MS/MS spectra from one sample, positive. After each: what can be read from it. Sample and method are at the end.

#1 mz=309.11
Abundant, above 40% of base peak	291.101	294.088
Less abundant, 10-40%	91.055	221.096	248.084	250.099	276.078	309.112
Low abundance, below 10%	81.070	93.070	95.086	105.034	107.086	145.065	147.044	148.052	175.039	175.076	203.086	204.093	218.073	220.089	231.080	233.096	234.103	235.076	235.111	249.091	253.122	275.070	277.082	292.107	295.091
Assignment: By mass alone: 95.086 C7H11+, 91.055 C7H7+. No confident formula. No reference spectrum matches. RT 343 s.

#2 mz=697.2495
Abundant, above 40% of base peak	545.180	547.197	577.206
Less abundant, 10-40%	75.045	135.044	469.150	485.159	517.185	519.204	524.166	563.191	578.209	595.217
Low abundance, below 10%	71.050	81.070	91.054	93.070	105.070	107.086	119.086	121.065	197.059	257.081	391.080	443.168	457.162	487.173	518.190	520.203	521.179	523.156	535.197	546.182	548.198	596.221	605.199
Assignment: By mass alone: 93.070 C7H9+, 81.070 C6H9+, 75.045 C3H7O2+, 71.050 C4H7O+. No confident formula. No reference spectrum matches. RT 344 s.

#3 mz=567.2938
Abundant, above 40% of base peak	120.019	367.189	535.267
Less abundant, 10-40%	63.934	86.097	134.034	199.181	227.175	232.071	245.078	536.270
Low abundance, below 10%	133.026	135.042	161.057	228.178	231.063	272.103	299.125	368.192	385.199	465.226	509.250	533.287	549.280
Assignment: By mass alone: 86.097 C5H12N+. No confident formula. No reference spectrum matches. RT 345 s.

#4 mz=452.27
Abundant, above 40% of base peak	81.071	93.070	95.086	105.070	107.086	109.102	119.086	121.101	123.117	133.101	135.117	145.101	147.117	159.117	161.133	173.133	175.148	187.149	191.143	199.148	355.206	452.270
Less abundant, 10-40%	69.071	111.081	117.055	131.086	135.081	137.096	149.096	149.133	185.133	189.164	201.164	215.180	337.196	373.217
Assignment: By mass alone: 173.133 C13H17+, 161.133 C12H17+, 159.117 C12H15+, 149.133 C11H17+, 149.096 C10H13O+, 137.096 C9H13O+, 131.086 C10H11+, 119.086 C9H11+, 117.055 C5H9O3+, 111.081 C7H11O+, 109.102 C8H13+, 107.086 C8H11+, 105.070 C8H9+, 95.086 C7H11+, 93.070 C7H9+, 81.071 C6H9+, 69.071 C5H9+. No confident formula. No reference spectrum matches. RT 347 s.

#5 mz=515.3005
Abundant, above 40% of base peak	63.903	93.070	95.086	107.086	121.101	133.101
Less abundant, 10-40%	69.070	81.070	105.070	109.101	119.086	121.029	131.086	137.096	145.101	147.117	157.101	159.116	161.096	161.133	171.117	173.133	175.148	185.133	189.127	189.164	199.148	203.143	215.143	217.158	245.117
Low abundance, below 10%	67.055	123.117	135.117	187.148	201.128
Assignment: By mass alone: 173.133 C13H17+, 171.117 C13H15+, 161.133 C12H17+, 157.101 C12H13+, 131.086 C10H11+, 119.086 C9H11+, 109.101 C8H13+, 107.086 C8H11+, 105.070 C8H9+, 95.086 C7H11+, 93.070 C7H9+, 81.070 C6H9+, 69.070 C5H9+, 67.055 C5H7+. No confident formula. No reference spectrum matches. RT 348 s.

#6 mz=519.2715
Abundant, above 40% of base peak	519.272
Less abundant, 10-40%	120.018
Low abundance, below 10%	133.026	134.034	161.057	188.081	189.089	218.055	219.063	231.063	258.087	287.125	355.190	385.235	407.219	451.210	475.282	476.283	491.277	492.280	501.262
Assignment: No confident formula. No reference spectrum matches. RT 348 s.

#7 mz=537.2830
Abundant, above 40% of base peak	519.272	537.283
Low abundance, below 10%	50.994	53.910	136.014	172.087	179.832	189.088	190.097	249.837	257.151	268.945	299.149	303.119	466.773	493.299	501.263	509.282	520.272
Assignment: By mass alone: 172.087 C10H10N3+. No confident formula. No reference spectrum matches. RT 349 s.

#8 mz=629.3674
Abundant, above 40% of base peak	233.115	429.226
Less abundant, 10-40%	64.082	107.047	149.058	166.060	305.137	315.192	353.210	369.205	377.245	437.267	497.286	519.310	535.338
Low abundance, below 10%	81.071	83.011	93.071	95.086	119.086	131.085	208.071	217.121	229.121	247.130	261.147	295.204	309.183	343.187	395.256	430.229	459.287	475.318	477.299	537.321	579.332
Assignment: By mass alone: 119.086 C9H11+, 93.071 C7H9+. No confident formula. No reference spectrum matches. RT 351 s.

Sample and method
Sample origin: Euphorbiaceae
Instrument: Q-Exactive Plus
Preparation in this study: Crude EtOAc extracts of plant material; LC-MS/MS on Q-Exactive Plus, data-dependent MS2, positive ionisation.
Method: Q-Exactive Plus, ddMS2, positive mode
Extract: ethyl acetate
Material: plant crude extract
Setting: New Caledonia
Project: New Caledonian Euphorbiaceae part2
Accession: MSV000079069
